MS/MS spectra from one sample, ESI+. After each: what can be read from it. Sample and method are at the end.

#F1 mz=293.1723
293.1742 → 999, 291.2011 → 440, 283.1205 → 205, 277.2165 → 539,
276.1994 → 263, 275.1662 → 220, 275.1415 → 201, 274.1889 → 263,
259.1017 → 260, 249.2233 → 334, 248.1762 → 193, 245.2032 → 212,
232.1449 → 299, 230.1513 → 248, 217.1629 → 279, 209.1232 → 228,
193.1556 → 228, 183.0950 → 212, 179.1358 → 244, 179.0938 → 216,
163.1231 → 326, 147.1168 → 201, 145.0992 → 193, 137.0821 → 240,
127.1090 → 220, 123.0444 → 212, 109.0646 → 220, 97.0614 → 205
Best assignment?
Tentative composition C17H25O4+. This scan alone may not settle the call. Much of the strong signal is not assigned to this ion. Eluted at 4.6 min.

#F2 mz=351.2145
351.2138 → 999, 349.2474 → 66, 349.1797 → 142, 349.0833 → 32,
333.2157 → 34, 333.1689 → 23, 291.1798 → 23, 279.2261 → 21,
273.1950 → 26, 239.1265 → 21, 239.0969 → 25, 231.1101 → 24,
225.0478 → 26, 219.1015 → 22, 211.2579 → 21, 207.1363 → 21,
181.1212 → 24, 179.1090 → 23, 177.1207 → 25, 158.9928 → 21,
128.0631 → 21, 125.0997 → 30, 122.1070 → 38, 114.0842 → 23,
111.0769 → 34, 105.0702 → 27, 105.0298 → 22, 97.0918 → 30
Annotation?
Tentative composition C20H31O5+. This scan alone may not settle the call. Eluted at 4.5 min.

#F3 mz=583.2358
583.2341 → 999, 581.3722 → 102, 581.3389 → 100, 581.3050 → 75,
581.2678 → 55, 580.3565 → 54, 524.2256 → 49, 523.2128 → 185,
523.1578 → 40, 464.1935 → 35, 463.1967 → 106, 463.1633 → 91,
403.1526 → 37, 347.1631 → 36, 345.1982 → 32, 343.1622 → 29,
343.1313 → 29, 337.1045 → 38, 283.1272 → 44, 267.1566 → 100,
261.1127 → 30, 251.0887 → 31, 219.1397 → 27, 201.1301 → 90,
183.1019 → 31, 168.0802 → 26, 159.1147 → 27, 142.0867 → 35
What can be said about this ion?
Neutral losses: C2H4O2 to 523.2128. Eluted at 4.5 min.

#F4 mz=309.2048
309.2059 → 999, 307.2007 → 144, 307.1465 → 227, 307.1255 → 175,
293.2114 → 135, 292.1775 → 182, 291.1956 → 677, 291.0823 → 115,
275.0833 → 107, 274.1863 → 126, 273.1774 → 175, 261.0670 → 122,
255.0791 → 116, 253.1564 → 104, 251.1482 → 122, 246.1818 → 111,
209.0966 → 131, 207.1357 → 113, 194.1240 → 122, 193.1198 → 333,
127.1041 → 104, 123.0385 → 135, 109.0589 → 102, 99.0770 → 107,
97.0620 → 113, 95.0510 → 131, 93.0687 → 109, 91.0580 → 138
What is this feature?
Composition C18H29O4+; not identified further. This scan alone may not settle the call. Eluted at 4.6 min.

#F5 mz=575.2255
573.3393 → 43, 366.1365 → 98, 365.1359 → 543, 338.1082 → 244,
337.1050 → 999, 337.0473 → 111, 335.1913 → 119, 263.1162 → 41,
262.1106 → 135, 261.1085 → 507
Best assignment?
Ion C31H36NaO9+, likely [M+Na]+ of C31H36O9; structure open. Estimated probability 0.76. Eluted at 4.4 min.
Peaks:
  m/z 261.1085 C13H18NaO4+

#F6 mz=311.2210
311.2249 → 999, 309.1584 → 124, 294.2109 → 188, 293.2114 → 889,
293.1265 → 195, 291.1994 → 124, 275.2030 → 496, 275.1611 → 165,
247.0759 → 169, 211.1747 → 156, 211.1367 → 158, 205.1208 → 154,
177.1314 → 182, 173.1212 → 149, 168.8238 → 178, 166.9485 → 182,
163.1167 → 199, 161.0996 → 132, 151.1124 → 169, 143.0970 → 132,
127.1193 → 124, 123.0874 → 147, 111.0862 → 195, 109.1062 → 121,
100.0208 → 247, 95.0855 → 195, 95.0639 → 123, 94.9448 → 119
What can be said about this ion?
Tentative composition C18H31O4+. Much of the strong signal is not assigned to this ion. Eluted at 4.5 min.

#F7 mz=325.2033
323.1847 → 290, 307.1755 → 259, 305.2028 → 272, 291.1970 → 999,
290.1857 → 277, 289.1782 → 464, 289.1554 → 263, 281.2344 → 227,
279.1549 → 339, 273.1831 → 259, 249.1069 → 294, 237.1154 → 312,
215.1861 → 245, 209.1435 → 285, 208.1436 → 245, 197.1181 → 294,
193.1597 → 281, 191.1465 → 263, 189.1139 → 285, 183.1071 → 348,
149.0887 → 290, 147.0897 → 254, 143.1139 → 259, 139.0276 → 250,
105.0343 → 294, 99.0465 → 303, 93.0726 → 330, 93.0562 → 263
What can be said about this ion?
Neutral losses: C5H8O4 to 193.1597. Eluted at 4.5 min.

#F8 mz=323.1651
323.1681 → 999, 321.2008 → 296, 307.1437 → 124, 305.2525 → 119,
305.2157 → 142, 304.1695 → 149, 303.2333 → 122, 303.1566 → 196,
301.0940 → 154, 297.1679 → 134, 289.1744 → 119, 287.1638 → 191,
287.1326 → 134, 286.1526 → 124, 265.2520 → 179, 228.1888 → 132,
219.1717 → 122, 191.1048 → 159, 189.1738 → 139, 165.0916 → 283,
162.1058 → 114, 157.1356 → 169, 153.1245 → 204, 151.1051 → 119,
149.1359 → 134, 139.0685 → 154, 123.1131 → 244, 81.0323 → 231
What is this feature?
Tentative composition C21H23O3+. The call may need more than this one scan. Much of the strong signal is not assigned to this ion. Eluted at 4.4 min.

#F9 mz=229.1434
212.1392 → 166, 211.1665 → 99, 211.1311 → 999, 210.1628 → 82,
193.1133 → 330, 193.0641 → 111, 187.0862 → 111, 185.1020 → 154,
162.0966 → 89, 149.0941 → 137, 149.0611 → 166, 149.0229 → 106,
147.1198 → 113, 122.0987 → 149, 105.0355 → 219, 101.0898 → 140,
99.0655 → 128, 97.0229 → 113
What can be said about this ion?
Composition C12H21O4+; not identified further. This scan alone may not settle the call. Much of the strong signal is not assigned to this ion. Eluted at 4.5 min.

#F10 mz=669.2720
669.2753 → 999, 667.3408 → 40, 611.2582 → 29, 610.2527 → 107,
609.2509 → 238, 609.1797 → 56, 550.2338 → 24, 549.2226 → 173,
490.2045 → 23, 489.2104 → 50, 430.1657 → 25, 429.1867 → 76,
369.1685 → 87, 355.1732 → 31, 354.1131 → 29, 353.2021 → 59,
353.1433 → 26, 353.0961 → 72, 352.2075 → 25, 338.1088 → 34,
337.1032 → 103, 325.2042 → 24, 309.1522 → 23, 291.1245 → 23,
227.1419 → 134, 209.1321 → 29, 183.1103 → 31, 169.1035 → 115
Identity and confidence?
Neutral losses: C2H4O2 to 609.2509, C6H12O6 to 489.2104. Eluted at 4.7 min.

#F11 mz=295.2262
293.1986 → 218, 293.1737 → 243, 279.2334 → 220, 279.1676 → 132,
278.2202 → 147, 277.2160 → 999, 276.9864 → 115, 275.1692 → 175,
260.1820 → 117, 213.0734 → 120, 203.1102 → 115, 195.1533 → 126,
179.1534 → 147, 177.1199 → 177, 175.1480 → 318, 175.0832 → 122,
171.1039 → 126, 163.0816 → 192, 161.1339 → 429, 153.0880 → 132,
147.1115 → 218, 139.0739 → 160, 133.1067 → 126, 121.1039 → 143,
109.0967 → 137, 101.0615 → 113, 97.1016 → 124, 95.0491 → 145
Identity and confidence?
Composition C18H31O3+; not identified further. Much of the strong signal is not assigned to this ion. Eluted at 4.6 min.

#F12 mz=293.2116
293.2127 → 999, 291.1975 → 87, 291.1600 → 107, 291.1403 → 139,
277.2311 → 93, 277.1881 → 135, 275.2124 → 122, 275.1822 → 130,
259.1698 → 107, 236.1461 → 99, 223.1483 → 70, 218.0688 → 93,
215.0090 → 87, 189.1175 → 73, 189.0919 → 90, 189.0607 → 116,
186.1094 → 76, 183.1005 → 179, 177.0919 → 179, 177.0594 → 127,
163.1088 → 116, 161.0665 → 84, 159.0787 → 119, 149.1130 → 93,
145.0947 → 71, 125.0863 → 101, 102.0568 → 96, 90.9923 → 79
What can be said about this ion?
Tentative composition C18H29O3+. This scan alone may not settle the call. Eluted at 4.4 min.

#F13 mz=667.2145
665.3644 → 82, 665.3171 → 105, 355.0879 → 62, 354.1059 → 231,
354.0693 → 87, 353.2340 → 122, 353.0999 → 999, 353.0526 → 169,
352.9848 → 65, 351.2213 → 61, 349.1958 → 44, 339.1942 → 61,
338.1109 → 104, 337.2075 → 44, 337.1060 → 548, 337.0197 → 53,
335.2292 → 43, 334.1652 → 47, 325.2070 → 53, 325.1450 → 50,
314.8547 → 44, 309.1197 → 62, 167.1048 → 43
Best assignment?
Ranked ion formulas (unconfirmed): C31H40O14P+, score 0.10. Eluted at 4.6 min.

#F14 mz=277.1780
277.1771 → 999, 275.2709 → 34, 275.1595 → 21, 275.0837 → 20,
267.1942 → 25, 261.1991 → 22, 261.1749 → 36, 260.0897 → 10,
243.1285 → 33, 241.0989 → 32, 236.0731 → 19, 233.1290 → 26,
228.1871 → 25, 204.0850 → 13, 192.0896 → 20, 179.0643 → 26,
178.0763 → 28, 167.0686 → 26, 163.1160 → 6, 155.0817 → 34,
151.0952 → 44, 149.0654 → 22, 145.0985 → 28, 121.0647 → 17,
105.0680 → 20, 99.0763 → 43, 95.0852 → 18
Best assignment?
Tentative composition C15H26NaO3+. This scan alone may not settle the call. Eluted at 4.7 min.

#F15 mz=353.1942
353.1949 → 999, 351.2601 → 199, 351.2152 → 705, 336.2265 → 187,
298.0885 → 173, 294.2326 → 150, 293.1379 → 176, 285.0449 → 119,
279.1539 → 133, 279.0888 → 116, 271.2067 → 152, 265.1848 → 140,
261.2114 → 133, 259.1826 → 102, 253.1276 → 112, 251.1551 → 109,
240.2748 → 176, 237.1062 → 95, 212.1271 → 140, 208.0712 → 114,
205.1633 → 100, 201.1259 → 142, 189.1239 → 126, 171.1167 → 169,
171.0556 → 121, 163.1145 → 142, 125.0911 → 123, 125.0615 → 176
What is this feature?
Tentative composition C17H30NaO6+. This ion alone may not settle the call. Eluted at 4.7 min.

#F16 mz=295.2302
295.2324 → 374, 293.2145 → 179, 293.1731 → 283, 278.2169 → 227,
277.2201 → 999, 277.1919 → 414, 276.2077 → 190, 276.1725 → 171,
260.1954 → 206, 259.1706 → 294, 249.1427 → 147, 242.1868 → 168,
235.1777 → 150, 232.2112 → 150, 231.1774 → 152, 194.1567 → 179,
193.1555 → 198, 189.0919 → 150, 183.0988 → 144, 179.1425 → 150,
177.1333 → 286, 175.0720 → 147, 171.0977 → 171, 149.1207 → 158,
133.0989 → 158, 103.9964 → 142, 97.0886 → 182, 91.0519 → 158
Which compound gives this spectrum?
Neutral losses: H2O to 277.2201, H2O + NH3 to 260.1954. Eluted at 4.6 min.

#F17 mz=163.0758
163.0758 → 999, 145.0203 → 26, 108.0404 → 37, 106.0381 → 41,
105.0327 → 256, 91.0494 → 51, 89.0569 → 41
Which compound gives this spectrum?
Composition C10H11O2+; not identified further. This scan alone may not settle the call. Estimated probability 0.98. Eluted at 4.7 min.
Peaks:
  m/z 105.0327 C7H5O+
  m/z 163.0758 C10H11O2+ precursor
Chance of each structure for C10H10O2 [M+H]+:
  Allyl benzoate, C=CCOC(=O)c1ccccc1 26%
  Benzoylacetone, CC(=O)CC(=O)c1ccccc1 16%
  cyclopropyl benzoate, O=C(OC1CC1)c1ccccc1 5%
  2-(oxiran-2-yl)-1-phenylethanone, O=C(CC1CO1)c1ccccc1 3%
  other 50%

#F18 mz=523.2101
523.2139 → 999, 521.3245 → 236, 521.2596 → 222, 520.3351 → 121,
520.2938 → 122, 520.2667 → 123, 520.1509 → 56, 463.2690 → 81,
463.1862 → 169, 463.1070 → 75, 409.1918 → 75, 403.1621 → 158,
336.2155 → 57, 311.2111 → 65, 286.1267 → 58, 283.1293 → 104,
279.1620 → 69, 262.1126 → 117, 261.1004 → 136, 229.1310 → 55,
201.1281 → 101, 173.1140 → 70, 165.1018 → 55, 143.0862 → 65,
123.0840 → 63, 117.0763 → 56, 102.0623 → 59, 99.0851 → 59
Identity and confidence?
Low-mass fragments fit 143.0862 C11H11+. Eluted at 4.5 min.

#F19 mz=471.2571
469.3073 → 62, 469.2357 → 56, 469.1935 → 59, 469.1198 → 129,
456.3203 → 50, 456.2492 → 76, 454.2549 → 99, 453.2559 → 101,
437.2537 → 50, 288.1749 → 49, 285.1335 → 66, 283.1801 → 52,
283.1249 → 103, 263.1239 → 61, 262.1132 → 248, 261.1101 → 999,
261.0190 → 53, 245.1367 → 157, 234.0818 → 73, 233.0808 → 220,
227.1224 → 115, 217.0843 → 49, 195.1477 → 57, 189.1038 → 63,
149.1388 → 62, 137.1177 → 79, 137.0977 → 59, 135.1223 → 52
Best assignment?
Low-mass fragments fit 149.1388 C5H17N4O+, 137.0977 C9H13O+. Eluted at 4.7 min.

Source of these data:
Organism or sample type: Homo sapiens
MS platform: maXis
Method: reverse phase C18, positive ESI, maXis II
Material: skin swab
Extract: 80% methanol
Treatment: decomposition of donor body outdoors
Clinical group: deceased
Title: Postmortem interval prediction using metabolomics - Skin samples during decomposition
